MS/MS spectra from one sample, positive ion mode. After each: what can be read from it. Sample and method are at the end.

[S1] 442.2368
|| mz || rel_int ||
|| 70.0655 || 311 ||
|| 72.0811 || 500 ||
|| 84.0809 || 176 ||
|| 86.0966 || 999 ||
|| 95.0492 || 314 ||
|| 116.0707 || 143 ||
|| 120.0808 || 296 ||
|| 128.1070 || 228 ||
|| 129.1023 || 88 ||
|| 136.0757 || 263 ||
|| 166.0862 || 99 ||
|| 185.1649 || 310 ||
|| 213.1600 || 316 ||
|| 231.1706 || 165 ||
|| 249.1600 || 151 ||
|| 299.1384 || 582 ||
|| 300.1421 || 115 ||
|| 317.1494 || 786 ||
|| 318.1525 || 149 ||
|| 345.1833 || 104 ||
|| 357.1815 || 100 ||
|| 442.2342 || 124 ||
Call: By mass alone: 120.0808 C8H10N+, 86.0966 C5H12N+, 84.0809 C5H10N+, 72.0811 C4H10N+, 70.0655 C4H8N+. Possible markers: 120.0808 (phenylalanine immonium), 86.0966 (leucine or isoleucine immonium), 84.0809 (lysine or pipecolate immonium). Retention 162 s.

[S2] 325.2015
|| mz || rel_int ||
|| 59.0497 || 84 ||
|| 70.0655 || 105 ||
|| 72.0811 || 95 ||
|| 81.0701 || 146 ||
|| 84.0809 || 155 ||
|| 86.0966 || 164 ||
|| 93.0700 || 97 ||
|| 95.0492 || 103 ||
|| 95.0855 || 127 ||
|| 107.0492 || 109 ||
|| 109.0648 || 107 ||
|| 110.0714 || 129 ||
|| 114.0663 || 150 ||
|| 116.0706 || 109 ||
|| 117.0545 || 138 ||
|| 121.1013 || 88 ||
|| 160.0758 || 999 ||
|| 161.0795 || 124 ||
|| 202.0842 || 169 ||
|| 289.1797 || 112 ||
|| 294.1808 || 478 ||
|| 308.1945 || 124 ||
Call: Neutral losses: 2 H2O to 289.1797. By mass alone: 117.0545 C5H9O3+, 95.0855 C7H11+, 86.0966 C5H12N+, 84.0809 C5H10N+, 81.0701 C6H9+. Possible markers: 86.0966 (leucine or isoleucine immonium), 84.0809 (lysine or pipecolate immonium). Retention 163 s.

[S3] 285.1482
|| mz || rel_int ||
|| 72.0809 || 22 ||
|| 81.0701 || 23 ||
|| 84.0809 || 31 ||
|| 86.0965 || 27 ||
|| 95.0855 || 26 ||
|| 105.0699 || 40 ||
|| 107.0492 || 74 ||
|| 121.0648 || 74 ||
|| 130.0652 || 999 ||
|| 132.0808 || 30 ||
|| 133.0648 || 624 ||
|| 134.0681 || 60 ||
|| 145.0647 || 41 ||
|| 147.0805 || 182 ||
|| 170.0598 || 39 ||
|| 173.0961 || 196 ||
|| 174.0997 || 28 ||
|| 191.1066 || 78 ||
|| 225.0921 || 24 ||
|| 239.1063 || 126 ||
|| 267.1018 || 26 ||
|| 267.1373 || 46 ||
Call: Ion C18H21O3+, likely [M+H]+ of C18H20O3; structure open. Retention 163 s.
Ranked candidates for C18H20O3 [M+H]+: CC1c2cc(CCCO)ccc2OC1c1ccc(O)cc1: 0.10; CC(O)Cc1ccc2c(c1)C(C)C(c1ccc(O)cc1)O2: 0.04; something else: 0.86

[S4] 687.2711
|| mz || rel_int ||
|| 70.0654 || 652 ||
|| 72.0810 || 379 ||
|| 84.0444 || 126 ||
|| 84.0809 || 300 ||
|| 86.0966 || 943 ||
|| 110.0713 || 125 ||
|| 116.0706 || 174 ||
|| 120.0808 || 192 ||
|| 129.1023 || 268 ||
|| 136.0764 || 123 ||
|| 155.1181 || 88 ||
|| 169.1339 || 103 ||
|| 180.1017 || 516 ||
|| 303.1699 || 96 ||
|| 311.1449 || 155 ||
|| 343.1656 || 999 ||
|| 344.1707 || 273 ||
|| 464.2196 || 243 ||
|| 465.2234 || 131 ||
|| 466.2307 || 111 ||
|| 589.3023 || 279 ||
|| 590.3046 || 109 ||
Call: By mass alone: 120.0808 C8H10N+, 86.0966 C5H12N+, 84.0809 C5H10N+, 72.0810 C4H10N+, 70.0654 C4H8N+. Possible markers: 120.0808 (phenylalanine immonium), 86.0966 (leucine or isoleucine immonium), 84.0809 (lysine or pipecolate immonium). Retention 163 s.

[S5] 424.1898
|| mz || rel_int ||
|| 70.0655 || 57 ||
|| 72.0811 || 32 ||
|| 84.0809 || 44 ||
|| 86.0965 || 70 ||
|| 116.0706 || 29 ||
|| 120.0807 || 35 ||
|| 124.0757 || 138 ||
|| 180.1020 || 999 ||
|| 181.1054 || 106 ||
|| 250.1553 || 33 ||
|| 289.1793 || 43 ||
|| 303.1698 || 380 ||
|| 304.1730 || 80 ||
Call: Candidate ion formulas, none certain: C20H30N3O5S+, score 0.21. By mass alone: 86.0965 C5H12N+, 70.0655 C4H8N+. Retention 164 s.

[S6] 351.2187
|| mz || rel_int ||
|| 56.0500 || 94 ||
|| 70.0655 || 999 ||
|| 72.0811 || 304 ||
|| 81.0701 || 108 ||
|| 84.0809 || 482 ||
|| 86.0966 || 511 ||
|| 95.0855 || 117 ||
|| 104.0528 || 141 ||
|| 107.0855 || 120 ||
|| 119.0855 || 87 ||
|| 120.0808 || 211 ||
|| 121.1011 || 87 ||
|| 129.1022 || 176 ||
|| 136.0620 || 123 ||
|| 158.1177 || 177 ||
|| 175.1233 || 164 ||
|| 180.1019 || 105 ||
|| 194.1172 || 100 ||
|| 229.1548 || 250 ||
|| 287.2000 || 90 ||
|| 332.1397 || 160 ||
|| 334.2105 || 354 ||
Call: By mass alone: 120.0808 C8H10N+, 86.0966 C5H12N+, 84.0809 C5H10N+, 72.0811 C4H10N+, 70.0655 C4H8N+. Possible markers: 120.0808 (phenylalanine immonium), 86.0966 (leucine or isoleucine immonium), 84.0809 (lysine or pipecolate immonium). Retention 164 s.

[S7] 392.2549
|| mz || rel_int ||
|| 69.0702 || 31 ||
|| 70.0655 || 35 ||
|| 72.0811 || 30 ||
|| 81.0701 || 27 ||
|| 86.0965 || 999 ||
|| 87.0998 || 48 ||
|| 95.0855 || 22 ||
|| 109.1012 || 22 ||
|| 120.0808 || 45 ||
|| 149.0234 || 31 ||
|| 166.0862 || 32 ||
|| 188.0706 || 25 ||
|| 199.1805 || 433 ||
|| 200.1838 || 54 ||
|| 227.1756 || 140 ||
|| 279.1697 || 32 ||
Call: Tentatively Leu-Leu-Phe, CC(C)CC(N)C(=O)NC(CC(C)C)C(=O)NC(Cc1ccccc1)C(=O)O or a related isomer (C21H33N3O4, [M+H]+). Class: Polypeptides. Retention 164 s.
Ranked candidates for C21H33N3O4 [M+H]+: Leu-Leu-Phe, CC(C)CC(N)C(=O)NC(CC(C)C)C(=O)NC(Cc1ccccc1)C(=O)O: 0.21; Ile-Leu-Phe, CCC(C)C(N)C(=O)NC(CC(C)C)C(=O)NC(Cc1ccccc1)C(=O)O: 0.05; Leu-Ile-Phe, CCC(C)C(NC(=O)C(N)CC(C)C)C(=O)NC(Cc1ccccc1)C(=O)O: 0.05; Ile-Ile-Phe, CCC(C)C(N)C(=O)NC(C(=O)NC(Cc1ccccc1)C(=O)O)C(C)CC: 0.04; something else: 0.65

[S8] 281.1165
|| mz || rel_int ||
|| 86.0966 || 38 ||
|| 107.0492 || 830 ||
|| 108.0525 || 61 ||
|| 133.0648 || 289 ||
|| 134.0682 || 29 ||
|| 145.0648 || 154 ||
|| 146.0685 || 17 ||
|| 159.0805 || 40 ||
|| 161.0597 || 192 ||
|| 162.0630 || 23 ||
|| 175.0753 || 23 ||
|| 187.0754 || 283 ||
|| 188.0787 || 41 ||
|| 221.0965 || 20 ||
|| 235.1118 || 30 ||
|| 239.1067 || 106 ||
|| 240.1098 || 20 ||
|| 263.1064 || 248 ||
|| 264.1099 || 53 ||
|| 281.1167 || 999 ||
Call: Composition C18H17O3+; not identified further. Retention 164 s.
Ranked candidates: Enterolactone, O=C1OCC(Cc2cccc(O)c2)C1Cc1cccc(O)c1 as [M+H-H2O]+: 0.24; O=CC(=Cc1ccc(O)cc1)CC=Cc1ccc(O)cc1 as [M+H]+: 0.09; something else: 0.67

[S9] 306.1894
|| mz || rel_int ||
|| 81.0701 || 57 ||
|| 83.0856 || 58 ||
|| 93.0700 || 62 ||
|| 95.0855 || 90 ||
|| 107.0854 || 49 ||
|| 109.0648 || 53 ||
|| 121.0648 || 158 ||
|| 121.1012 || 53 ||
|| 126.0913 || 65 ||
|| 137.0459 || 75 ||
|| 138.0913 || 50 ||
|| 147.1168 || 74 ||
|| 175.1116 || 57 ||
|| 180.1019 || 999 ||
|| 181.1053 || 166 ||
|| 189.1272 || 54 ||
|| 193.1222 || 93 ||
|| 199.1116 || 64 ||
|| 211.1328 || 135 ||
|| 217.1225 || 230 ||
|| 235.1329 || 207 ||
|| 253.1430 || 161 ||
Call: Ion C14H28NO6+, likely [M+NH4]+ of C14H24O6; structure open. Retention 165 s.

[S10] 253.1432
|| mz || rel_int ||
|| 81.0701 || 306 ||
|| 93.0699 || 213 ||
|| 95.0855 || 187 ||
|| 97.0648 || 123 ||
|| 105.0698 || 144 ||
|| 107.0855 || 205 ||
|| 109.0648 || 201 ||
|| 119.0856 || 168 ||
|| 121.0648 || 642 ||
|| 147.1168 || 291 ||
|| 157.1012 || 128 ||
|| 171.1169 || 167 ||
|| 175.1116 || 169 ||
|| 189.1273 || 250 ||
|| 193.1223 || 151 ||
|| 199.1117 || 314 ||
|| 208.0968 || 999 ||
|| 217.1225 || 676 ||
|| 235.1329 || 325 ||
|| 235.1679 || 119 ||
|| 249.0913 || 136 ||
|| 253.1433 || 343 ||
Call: Neutral losses: H2O to 235.1329, 2 H2O to 217.1225, 3 H2O to 199.1117, CH2O2 + H2O to 189.1273. By mass alone: 147.1168 C11H15+, 107.0855 C8H11+, 95.0855 C7H11+, 93.0699 C7H9+, 81.0701 C6H9+. Retention 165 s.

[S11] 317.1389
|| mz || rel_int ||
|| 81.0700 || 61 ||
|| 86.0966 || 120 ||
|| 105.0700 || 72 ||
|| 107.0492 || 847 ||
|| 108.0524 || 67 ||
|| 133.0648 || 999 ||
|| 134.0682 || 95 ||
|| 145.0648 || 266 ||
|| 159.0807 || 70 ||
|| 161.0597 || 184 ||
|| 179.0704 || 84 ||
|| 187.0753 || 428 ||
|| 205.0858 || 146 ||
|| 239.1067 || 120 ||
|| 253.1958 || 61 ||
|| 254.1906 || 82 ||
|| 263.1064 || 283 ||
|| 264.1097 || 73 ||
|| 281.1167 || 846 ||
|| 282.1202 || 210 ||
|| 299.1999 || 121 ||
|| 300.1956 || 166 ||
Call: Neutral losses: 3 H2O to 263.1064. By mass alone: 105.0700 C8H9+, 86.0966 C5H12N+, 81.0700 C6H9+. Retention 165 s.

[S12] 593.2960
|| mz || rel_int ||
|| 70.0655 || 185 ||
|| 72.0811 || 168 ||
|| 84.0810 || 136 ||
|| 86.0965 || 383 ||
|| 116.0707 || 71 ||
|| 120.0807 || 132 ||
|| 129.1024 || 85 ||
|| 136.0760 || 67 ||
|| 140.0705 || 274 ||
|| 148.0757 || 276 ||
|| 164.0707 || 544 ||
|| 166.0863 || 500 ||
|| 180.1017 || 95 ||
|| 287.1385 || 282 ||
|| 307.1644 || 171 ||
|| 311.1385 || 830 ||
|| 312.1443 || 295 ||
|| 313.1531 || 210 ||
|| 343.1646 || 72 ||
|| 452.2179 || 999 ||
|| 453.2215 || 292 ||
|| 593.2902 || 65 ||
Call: Ion C32H41N4O7+, likely [M+H]+ of C32H40N4O7; structure open. Class: Tetrapyrroles and derivatives. Retention 165 s.

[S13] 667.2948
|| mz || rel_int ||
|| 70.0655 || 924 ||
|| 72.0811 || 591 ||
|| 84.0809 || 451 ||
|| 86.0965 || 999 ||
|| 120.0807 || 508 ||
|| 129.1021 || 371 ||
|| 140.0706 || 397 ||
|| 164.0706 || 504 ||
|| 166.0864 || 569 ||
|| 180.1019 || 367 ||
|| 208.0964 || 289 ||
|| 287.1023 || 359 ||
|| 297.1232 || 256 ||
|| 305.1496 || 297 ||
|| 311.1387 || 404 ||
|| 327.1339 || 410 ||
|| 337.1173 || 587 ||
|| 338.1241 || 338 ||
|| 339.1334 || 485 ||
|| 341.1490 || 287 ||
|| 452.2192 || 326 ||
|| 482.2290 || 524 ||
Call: Ion C34H43N4O10+, likely [M+H]+ of C34H42N4O10; structure open. This scan alone may not settle the call. Retention 166 s.
Ranked candidates for C34H42N4O10 [M+H]+: Cc1c(C=O)[nH]c(Cc2[nH]c3c(c2C)C(=O)C(C(=O)O)C3c2[nH]c(CC3NC(=O)C(C(O)CO)C3C)c(C)c2CCC(=O)O)c1CCO (in silico): 0.07; COC(=O)C1C(=O)C2=C(C)C(CC3NC(=O)C(C)=C3CCO)=NC2C1c1[nH]c(CC2NC(=O)C(C(O)CO)=C2C)c(C)c1CCC(=O)O: 0.03; something else: 0.90

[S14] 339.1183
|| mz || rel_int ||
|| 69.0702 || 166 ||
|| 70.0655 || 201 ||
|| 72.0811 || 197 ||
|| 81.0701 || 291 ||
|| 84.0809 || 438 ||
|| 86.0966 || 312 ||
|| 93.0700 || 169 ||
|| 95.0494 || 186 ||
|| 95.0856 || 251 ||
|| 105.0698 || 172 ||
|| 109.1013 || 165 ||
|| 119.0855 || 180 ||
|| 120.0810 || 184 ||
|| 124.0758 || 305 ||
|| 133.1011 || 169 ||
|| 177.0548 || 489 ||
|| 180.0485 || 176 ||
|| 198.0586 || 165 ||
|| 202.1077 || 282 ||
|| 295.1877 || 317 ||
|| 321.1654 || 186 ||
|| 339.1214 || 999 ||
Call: By mass alone: 124.0758 C7H10NO+, 95.0856 C7H11+, 86.0966 C5H12N+, 84.0809 C5H10N+, 81.0701 C6H9+. Possible markers: 86.0966 (leucine or isoleucine immonium), 84.0809 (lysine or pipecolate immonium). Retention 166 s.

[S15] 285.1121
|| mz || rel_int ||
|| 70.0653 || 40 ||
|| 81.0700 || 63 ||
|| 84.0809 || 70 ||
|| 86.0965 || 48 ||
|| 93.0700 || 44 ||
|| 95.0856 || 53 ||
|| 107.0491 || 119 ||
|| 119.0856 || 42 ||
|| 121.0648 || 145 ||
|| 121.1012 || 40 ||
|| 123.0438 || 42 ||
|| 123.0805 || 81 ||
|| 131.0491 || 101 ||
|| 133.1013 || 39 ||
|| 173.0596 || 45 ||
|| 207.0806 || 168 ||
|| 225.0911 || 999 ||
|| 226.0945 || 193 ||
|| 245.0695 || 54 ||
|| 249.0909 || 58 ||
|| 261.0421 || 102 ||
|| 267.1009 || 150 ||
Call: Tentative composition C17H17O4+. This scan alone may not settle the call. Retention 166 s.

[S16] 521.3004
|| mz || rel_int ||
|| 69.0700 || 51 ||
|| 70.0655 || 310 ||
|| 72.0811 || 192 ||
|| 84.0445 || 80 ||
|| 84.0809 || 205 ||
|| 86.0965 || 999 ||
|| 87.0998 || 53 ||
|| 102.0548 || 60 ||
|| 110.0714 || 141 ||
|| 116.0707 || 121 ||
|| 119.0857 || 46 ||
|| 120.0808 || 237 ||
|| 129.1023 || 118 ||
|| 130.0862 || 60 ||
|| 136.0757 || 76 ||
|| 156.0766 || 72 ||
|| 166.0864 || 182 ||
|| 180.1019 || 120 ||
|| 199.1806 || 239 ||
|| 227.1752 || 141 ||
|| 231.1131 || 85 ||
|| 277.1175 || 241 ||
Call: Candidate ion formulas, none certain: C31H41N2O5+, score 0.33. By mass alone: 120.0808 C8H10N+, 86.0965 C5H12N+, 84.0809 C5H10N+, 72.0811 C4H10N+, 70.0655 C4H8N+. Possible markers: 120.0808 (phenylalanine immonium), 86.0965 (leucine or isoleucine immonium), 84.0809 (lysine or pipecolate immonium). Retention 166 s.

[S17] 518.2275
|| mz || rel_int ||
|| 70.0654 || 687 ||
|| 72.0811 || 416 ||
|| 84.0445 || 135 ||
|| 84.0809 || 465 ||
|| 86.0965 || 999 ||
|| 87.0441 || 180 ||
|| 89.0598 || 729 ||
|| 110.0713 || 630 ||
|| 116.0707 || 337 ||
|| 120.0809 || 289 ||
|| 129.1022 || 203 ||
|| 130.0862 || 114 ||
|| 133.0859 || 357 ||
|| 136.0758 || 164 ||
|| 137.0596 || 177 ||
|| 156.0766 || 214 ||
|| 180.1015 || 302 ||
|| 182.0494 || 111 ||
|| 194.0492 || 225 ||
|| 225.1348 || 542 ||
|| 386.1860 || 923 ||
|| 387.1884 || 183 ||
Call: Candidate ion formulas, none certain: C29H32N3O6+, score 0.10. Neutral losses: C5H8O4 to 386.1860. By mass alone: 89.0598 C4H9O2+, 86.0965 C5H12N+, 84.0809 C5H10N+, 72.0811 C4H10N+, 70.0654 C4H8N+. Possible markers: 89.0598 (polyethylene glycol unit), 86.0965 (leucine or isoleucine immonium), 84.0809 (lysine or pipecolate immonium). Retention 167 s.

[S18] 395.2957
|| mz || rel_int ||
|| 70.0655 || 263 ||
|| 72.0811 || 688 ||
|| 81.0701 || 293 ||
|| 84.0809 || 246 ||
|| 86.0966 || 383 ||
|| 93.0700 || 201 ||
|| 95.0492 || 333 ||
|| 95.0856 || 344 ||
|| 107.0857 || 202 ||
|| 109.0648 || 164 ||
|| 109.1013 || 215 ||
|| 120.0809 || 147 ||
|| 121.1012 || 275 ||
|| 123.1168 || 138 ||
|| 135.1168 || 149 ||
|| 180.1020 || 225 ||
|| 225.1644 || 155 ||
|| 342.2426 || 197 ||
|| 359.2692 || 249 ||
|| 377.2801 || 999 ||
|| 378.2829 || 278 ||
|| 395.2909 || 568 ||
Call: By mass alone: 95.0856 C7H11+, 86.0966 C5H12N+, 81.0701 C6H9+, 72.0811 C4H10N+, 70.0655 C4H8N+. Possible markers: 86.0966 (leucine or isoleucine immonium), 70.0655 (proline immonium). Retention 167 s.

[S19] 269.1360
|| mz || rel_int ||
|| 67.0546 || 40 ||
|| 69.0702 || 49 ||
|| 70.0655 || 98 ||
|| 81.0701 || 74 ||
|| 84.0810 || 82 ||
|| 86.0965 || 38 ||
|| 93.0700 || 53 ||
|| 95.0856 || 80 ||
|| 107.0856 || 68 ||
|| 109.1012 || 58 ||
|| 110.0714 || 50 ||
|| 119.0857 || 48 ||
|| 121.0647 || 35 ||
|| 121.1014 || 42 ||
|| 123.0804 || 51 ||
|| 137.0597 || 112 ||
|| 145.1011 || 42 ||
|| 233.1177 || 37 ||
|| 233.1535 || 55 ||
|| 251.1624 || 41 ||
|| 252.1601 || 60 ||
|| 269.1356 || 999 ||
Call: By mass alone: 107.0856 C8H11+, 95.0856 C7H11+, 84.0810 C5H10N+, 81.0701 C6H9+, 70.0655 C4H8N+. Possible markers: 84.0810 (lysine or pipecolate immonium), 70.0655 (proline immonium). Retention 167 s.

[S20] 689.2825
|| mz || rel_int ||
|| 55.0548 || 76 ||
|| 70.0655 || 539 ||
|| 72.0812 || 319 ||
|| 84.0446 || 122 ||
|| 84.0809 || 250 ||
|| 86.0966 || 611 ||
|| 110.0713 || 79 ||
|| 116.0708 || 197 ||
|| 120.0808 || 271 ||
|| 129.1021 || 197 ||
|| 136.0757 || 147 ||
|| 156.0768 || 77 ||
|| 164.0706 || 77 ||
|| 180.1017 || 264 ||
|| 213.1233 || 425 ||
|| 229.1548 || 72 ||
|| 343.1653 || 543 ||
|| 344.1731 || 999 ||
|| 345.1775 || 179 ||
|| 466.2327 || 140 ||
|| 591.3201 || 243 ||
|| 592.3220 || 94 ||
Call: By mass alone: 120.0808 C8H10N+, 86.0966 C5H12N+, 84.0809 C5H10N+, 72.0812 C4H10N+, 70.0655 C4H8N+. Possible markers: 120.0808 (phenylalanine immonium), 86.0966 (leucine or isoleucine immonium), 84.0809 (lysine or pipecolate immonium). Retention 168 s.

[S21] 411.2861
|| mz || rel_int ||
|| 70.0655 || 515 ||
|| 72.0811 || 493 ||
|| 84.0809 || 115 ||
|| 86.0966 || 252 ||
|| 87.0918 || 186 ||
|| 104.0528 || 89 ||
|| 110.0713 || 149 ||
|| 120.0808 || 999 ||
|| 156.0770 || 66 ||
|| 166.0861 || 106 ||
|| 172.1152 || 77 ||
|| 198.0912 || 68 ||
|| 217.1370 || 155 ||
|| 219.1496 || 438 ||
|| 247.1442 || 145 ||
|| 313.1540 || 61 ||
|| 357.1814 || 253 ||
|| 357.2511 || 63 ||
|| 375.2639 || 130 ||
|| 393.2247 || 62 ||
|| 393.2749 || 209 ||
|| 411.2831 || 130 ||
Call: Ion C22H39N2O5+, likely [M+H]+ of C22H38N2O5; structure open. This scan alone may not settle the call. Retention 168 s.

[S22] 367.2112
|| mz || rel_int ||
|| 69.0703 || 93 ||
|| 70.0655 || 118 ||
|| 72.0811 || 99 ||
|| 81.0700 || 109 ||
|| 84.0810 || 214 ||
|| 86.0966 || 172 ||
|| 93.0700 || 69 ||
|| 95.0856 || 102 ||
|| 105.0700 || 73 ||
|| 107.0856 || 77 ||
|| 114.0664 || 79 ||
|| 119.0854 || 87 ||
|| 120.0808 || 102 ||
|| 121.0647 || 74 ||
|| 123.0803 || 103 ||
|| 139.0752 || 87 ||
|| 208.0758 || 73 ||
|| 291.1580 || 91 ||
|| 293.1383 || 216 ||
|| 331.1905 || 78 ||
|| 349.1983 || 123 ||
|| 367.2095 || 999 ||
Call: Neutral losses: 2 H2O to 331.1905. By mass alone: 120.0808 C8H10N+, 86.0966 C5H12N+, 84.0810 C5H10N+, 81.0700 C6H9+, 70.0655 C4H8N+. Possible markers: 120.0808 (phenylalanine immonium), 86.0966 (leucine or isoleucine immonium), 84.0810 (lysine or pipecolate immonium). Retention 168 s.

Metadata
Organism or sample type: Mus musculus
MS platform: Q Exactive
Preparation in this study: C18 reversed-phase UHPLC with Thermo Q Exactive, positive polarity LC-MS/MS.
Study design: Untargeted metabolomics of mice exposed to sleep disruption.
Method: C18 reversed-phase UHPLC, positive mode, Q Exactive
Treatment: sleep disruption (group not specified)
Strain: C57BL/6N
Title: ONR MouseStudy
